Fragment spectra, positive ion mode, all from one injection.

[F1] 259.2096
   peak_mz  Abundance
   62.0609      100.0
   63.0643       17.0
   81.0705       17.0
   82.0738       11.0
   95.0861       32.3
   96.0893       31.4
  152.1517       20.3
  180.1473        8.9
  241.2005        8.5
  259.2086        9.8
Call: Likely formula C14H27NO3 ([M+H]+, ion C14H28NO3+). The selected precursor is its M+1 isotope peak. It comes off at 10.5 min.

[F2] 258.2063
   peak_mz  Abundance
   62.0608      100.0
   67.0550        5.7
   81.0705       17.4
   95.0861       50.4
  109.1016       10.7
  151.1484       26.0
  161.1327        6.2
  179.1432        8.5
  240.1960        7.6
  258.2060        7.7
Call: Likely formula C14H27NO3 ([M+H]+, ion C14H28NO3+). It comes off at 10.5 min.

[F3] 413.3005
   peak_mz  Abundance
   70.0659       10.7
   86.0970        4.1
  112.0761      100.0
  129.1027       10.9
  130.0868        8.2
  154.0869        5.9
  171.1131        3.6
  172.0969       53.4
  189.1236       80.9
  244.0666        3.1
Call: Small ions: 154.0869 C8H12NO2+, 130.0868 C6H12NO2+, 129.1027 C6H13N2O+, 112.0761 C6H10NO+, 70.0659 C4H8N+. It comes off at 10.5 min.

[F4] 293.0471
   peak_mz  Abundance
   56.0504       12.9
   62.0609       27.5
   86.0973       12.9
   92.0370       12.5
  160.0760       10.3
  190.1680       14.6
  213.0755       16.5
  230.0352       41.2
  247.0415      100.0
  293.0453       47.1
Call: Precursor loses CH2O2 to 247.0415. It comes off at 10.5 min.

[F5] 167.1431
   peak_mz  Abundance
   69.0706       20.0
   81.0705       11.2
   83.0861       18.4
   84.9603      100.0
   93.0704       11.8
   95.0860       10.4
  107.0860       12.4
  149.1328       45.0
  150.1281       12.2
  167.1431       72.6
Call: Precursor loses H2O to 149.1328. Composition C11H19O+; not identified further. It comes off at 10.6 min.

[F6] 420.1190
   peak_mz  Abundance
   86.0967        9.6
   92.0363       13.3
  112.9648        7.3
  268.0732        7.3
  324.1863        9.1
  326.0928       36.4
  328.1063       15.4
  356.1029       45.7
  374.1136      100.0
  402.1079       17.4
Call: Small ions: 86.0967 C5H12N+. It comes off at 10.6 min.

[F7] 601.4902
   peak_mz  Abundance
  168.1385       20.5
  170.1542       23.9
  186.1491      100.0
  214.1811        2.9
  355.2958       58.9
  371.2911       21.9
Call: Small ions: 170.1542 C10H20NO+, 168.1385 C10H18NO+. It comes off at 10.6 min.

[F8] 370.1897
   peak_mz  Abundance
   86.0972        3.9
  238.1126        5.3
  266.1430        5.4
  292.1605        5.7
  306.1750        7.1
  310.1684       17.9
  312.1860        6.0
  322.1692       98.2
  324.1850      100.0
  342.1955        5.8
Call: Precursor loses CH2O2 to 324.1850. Candidate ion formulas, none certain: C15H32NO7S+ 0.55; C18H29ClN3O3+ 0.11. The first would be C15H31NO7S as [M+H]+. It comes off at 10.6 min.

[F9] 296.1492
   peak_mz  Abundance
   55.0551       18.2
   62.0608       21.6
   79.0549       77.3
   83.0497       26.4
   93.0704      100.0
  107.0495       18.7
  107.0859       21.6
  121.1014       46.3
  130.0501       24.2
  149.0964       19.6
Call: Precursor loses C8H13NO5 to 93.0704. Likely formula C15H21NO5 ([M+H]+, ion C15H22NO5+). Class: Carboxylic acids and derivatives. It comes off at 10.7 min.

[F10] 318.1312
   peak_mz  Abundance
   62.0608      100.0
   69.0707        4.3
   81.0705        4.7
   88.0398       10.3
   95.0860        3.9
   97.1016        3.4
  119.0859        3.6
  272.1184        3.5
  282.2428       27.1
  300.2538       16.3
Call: Likely formula C15H21NO5 ([M+Na]+, ion C15H21NNaO5+). Class: Carboxylic acids and derivatives. This ion alone may not settle the call. It comes off at 10.7 min.

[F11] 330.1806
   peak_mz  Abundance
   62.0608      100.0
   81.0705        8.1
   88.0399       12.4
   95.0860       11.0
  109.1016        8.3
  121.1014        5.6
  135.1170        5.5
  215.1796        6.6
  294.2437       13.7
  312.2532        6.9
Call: Small ions: 135.1170 C10H15+, 121.1014 C9H13+, 109.1016 C8H13+, 95.0860 C7H11+, 88.0399 C3H6NO2+, 81.0705 C6H9+, 62.0608 C2H8NO+. It comes off at 10.7 min.

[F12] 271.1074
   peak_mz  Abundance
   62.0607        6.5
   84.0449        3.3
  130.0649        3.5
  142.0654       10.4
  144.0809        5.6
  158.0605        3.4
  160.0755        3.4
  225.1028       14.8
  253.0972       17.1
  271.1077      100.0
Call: Precursor loses H2O to 253.0972, CH2O2 to 225.1028, C5H7NO3 to 142.0654. Composition C15H15N2O3+; not identified further. It comes off at 10.8 min.

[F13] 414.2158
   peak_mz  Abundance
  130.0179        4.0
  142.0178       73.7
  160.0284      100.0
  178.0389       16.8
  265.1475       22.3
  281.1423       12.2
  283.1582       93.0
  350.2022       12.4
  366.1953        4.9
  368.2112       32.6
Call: Precursor loses CH2O2 to 368.2112, CH2O2 + H2O to 350.2022. It comes off at 10.8 min.

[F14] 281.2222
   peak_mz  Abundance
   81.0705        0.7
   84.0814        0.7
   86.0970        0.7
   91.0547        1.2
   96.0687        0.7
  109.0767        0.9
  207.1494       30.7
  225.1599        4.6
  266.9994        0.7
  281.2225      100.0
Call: Precursor loses C4H8 to 225.1599. Likely formula C16H28N2O2 ([M+H]+, ion C16H29N2O2+). It comes off at 10.8 min.

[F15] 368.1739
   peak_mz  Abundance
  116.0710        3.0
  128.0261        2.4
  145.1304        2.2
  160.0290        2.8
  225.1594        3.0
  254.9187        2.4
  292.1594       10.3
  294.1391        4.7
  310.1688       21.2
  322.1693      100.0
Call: Precursor loses CH2O2 to 322.1693. Best ion formula, uncertain: C18H27ClN3O3+. It comes off at 10.8 min.

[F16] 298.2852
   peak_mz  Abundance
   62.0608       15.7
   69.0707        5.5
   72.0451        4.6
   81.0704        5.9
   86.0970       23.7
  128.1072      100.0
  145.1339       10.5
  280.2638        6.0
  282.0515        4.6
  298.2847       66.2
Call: Small ions: 145.1339 C7H17N2O+, 128.1072 C7H14NO+, 86.0970 C5H12N+, 81.0704 C6H9+, 69.0707 C5H9+, 62.0608 C2H8NO+. Candidate ion formulas, none certain: C17H36N3O+ 0.56. The first would be C17H35N3O as [M+H]+. It comes off at 10.8 min.

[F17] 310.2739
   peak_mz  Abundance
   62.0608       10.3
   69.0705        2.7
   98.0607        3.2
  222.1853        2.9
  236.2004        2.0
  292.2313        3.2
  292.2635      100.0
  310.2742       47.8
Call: Precursor loses H2O to 292.2635. Composition C19H36NO2+; not identified further. It comes off at 10.9 min.

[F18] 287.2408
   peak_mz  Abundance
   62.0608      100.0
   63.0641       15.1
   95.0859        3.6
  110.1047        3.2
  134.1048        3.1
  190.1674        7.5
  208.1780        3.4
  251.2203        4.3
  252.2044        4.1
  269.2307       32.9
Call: Precursor loses H2O to 269.2307. Likely formula C16H31NO3 ([M+H]+, ion C16H32NO3+). The selected precursor is its M+1 isotope peak. It comes off at 10.9 min.

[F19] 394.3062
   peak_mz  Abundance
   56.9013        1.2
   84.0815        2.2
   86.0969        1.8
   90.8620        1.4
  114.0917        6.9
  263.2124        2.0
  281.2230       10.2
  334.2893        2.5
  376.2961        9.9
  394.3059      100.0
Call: Precursor loses H2O to 376.2961. Best ion formula, uncertain: C22H40N3O3+. It comes off at 10.9 min.
Possible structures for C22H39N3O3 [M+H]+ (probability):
  CC(C)CC1NC(=O)C2(CCCCCOCC3CCCN3C1=O)CCNCC2, p=0.25
  not listed, p=0.75

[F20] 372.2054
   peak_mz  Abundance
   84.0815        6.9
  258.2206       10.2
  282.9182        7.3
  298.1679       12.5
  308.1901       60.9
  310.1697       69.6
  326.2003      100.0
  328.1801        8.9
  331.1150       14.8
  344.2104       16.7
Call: Precursor loses CH2O2 to 326.2003, CH2O2 + H2O to 308.1901. Small ions: 84.0815 C5H10N+. Candidate ion formulas, none certain: C15H34NO7S+ 0.11. It comes off at 11.0 min.

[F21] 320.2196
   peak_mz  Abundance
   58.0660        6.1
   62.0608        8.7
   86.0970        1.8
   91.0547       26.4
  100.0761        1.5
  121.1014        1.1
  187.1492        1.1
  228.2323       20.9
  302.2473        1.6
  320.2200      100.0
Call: A weak lead: NAE 15:2;O, C17H31NO3, [M+Na]+. This ion alone may not settle the call. It comes off at 11.0 min.

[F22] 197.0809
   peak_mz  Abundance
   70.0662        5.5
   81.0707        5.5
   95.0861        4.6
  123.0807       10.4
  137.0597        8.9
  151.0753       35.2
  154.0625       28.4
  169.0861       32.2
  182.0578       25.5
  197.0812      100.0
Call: Precursor loses CO to 169.0861, CH2O2 to 151.0753, C2H4O2 to 137.0597, C2H2O3 to 123.0807. Small ions: 123.0807 C8H11O+, 95.0861 C7H11+. It comes off at 11.0 min.

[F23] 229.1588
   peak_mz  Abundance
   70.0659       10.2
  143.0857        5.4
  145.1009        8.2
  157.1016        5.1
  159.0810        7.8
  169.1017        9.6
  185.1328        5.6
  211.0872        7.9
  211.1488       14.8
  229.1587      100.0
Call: Precursor loses H2O to 211.1488. Small ions: 169.1017 C13H13+, 157.1016 C12H13+, 143.0857 C11H11+. It comes off at 11.0 min.

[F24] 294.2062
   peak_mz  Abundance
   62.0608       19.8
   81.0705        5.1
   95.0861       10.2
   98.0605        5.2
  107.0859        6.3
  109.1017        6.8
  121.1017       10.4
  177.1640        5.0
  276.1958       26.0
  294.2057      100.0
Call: Precursor loses H2O to 276.1958. Small ions: 121.1017 C9H13+, 109.1017 C8H13+, 107.0859 C8H11+, 98.0605 C5H8NO+, 95.0861 C7H11+, 81.0705 C6H9+, 62.0608 C2H8NO+. It comes off at 11.1 min.

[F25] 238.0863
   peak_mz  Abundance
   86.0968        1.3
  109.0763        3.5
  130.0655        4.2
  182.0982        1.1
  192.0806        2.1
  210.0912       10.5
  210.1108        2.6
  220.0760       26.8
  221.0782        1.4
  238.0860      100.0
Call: Precursor loses H2O to 220.0760, CO to 210.0912. Best ion formula, uncertain: C15H12NO2+. This spectrum alone may not be enough to confirm it. It comes off at 11.1 min.
Possible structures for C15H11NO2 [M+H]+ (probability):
  3-[(2-hydroxyphenyl)methylidene]-1H-indol-2-one, O=C1Nc2ccccc2C1=Cc1ccccc1O, p=0.07
  3-[(4-hydroxyphenyl)methylidene]-1H-indol-2-one, O=C1Nc2ccccc2C1=Cc1ccc(O)cc1, p=0.05
  2-[(2-hydroxyphenyl)methylidene]-1H-indol-3-one, O=C1C(=Cc2ccccc2O)Nc2ccccc21, p=0.03
  not listed, p=0.85

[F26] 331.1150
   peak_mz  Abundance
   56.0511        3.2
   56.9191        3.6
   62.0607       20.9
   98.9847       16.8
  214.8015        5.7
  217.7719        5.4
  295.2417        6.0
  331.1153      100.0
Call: Composition C16H20NaO6+; not identified further. This ion alone may not settle the call. It comes off at 11.1 min.

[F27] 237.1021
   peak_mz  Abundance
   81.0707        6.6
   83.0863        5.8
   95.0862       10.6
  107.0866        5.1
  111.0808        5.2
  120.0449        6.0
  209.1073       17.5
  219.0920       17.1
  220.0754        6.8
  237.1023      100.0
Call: Precursor loses NH3 to 220.0754, H2O to 219.0920, CO to 209.1073. Likely formula C15H12N2O ([M+H]+, ion C15H13N2O+). It comes off at 11.1 min.

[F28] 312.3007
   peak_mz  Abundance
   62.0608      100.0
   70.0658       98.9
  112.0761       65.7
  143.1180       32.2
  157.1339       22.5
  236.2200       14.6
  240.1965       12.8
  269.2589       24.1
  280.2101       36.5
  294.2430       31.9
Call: Small ions: 157.1339 C8H17N2O+, 143.1180 C7H15N2O+, 112.0761 C6H10NO+, 70.0658 C4H8N+, 62.0608 C2H8NO+. Candidate ion formulas, none certain: C18H38N3O+ 0.31. It comes off at 11.1 min.

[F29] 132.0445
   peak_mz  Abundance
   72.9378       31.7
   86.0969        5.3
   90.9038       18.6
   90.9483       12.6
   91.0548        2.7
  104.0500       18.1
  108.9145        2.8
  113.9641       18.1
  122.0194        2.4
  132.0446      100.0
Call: Precursor loses CO to 104.0500. Composition C8H6NO+; not identified further. May be an in-source fragment. It comes off at 11.1 min.

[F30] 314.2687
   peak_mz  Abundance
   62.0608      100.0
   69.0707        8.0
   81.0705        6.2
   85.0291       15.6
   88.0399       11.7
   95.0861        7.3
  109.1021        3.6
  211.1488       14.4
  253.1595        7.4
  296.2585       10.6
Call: Precursor loses H2O to 296.2585. Likely formula C18H35NO3 ([M+H]+, ion C18H36NO3+). Class: Organonitrogen compounds. It comes off at 11.1 min.

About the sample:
Organism: Caenorhabditis elegans
Acquired on: Q Exactive HF
Sample: material: spent medium (exo-metabolome); genotype: glo-1 null mutant; method: MS2 acquisition: top5
Project: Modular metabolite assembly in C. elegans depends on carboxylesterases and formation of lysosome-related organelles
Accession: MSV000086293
